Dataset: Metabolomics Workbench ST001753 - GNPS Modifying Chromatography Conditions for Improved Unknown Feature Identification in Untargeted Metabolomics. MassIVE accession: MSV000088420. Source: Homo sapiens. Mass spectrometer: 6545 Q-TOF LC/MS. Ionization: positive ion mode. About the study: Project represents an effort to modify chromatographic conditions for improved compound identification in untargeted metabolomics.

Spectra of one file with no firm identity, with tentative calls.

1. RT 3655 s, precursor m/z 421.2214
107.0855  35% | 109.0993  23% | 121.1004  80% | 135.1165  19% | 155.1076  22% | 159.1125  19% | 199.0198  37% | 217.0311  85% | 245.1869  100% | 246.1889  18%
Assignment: Small ions: 155.1076 C9H15O2+, 135.1165 C10H15+, 107.0855 C8H11+.

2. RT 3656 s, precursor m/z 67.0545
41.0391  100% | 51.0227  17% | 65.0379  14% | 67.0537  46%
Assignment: Ion formula probably C5H7+. (p = 0.89).
Peaks: 41.0391 = C3H5+ (loss of C2H2) | 51.0227 = C4H3+ (loss of CH4) | 67.0537 = C5H7+ (precursor)

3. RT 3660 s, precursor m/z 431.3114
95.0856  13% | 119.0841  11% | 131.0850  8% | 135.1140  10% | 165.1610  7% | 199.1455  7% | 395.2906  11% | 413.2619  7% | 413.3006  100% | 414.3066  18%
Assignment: Tentative formulas, best first: C25H44NaO4+ 0.22. Neutral losses: H2O to 413.3006, 2 H2O to 395.2906. Small ions: 131.0850 C10H11+, 95.0856 C7H11+.

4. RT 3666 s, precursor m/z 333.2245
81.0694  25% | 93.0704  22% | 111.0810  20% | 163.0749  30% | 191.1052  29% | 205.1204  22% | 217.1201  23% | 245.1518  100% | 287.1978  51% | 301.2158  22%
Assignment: Small ions: 111.0810 C7H11O+, 93.0704 C7H9+, 81.0694 C6H9+.

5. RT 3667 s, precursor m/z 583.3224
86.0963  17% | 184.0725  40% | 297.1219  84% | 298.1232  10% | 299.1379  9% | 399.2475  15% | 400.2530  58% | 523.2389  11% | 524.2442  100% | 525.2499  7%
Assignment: Small ions: 86.0963 C5H12N+.

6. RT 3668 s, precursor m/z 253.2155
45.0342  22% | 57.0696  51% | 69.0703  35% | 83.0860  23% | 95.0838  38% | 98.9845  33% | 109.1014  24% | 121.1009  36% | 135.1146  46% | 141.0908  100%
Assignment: C16H29O2+; most likely C16H28O2 as [M+H]+. No structure assigned. (p = 0.74).
Peaks: 45.0342 = C2H5O+ | 57.0696 = C4H9+ | 69.0703 = C5H9+ | 83.0860 = C6H11+ | 109.1014 = C8H13+ | 121.1009 = C9H13+ | 141.0908 = C8H13O2+

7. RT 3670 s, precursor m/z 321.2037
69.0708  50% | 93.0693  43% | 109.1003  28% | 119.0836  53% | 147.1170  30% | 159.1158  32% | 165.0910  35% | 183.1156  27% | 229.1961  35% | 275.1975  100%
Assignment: C19H29O4+; most likely C19H28O4 as [M+H]+. No structure assigned. (p = 0.83).
Peaks: 69.0708 = C5H9+ | 93.0693 = C7H9+ | 109.1003 = C8H13+ | 147.1170 = C11H15+ | 159.1158 = C12H15+ | 165.0910 = C10H13O2+ | 229.1961 = C17H25+ (loss of C2H4O4)

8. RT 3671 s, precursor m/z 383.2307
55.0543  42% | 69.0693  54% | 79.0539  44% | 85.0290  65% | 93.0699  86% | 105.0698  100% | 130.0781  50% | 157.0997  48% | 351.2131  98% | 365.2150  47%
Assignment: Small ions: 105.0698 C8H9+, 93.0699 C7H9+, 85.0290 C4H5O2+, 79.0539 C6H7+, 69.0693 C5H9+, 55.0543 C4H7+.

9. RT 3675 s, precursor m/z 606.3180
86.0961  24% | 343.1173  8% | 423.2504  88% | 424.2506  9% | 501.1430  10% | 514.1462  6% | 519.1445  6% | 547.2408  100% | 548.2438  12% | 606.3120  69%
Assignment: Ion formula probably C30H50NNaO8P+. Class: Glycerophospholipids. (p = 0.70).
Peaks: 86.0961 = C5H12N+ | 547.2408 = C27H41NaO8P+ (loss of C3H9N) | 606.3120 = C30H50NNaO8P+ (precursor)

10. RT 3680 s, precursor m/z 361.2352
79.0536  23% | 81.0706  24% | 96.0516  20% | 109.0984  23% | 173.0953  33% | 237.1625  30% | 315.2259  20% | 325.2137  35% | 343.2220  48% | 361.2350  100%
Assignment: Tentative formulas, best first: C20H34NaO4+ 0.45. Neutral losses: 2 H2O to 325.2137. Small ions: 81.0706 C6H9+.

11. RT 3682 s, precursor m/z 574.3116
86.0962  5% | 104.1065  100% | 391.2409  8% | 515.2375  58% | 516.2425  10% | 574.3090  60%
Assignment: Tentatively the lipid LPC 18:2;O2 (C26H50NO9P, [M+Na]+). (p = 0.75).
Peaks: 86.0962 = C5H12N+ | 104.1065 = C5H14NO+ | 391.2409 = C23H36O3P+ | 515.2375 = C23H41NaO9P+ (loss of C3H9N) | 574.3090 = C26H50NNaO9P+ (precursor)

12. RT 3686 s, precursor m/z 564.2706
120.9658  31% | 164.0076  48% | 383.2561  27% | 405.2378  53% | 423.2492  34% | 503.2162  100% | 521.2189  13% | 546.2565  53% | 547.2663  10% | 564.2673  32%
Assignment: Tentative formulas, best first: C34H39NNaO5+ 0.18; C31H38N3O7+ 0.17. Neutral losses: C2H8NO4P to 423.2492.

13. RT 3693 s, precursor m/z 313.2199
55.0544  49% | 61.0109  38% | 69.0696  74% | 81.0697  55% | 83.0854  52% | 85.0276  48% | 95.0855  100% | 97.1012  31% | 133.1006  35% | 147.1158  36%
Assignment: Small ions: 97.1012 C7H13+, 95.0855 C7H11+, 83.0854 C6H11+, 81.0697 C6H9+, 69.0696 C5H9+, 55.0544 C4H7+.

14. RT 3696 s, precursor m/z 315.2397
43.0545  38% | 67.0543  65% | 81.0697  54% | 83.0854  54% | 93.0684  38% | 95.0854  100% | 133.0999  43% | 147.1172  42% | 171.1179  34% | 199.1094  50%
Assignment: Small ions: 147.1172 C11H15+, 95.0854 C7H11+, 83.0854 C6H11+, 81.0697 C6H9+, 67.0543 C5H7+, 43.0545 C3H7+.

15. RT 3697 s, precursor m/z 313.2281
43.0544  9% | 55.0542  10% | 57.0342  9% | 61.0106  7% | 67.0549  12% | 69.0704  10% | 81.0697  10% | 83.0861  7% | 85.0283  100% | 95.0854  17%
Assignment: Small ions: 95.0854 C7H11+, 85.0283 C4H5O2+, 83.0861 C6H11+, 81.0697 C6H9+, 69.0704 C5H9+, 67.0549 C5H7+, 57.0342 C3H5O+, 55.0542 C4H7+, 43.0544 C3H7+.
